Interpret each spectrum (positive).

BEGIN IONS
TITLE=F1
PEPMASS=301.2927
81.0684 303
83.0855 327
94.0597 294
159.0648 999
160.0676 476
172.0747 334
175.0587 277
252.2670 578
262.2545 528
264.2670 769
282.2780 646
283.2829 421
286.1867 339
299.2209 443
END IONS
Precursor loses H2O to 283.2829. Fragments with one fitting formula: 83.0855 C6H11+. Formula: undetermined. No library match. RT 390 s.

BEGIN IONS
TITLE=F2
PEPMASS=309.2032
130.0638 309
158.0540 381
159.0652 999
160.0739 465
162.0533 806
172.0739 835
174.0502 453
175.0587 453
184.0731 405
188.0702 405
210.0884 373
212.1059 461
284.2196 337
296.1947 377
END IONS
Formula: undetermined. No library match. RT 396 s.

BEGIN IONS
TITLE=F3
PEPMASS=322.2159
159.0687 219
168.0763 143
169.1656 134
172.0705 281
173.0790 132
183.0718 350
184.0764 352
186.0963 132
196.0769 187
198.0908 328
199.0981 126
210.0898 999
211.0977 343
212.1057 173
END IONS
Formula: undetermined. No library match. RT 425 s.

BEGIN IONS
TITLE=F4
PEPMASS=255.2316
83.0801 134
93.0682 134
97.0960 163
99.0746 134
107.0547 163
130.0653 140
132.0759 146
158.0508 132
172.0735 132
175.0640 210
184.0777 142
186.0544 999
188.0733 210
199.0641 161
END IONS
Ion formula probably C16H31O2+. Some main peaks are unassigned, so the spectrum may be mixed. RT 456 s.

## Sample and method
Organism: Pseudomonas aeruginosa
Acquired on: maXis
Run details: strain: PA14; treatment: no bicarbonate (control)
Study: Bicarbonate and Pseudomonas 3D
Keywords: 3D Microbial culture
Accession: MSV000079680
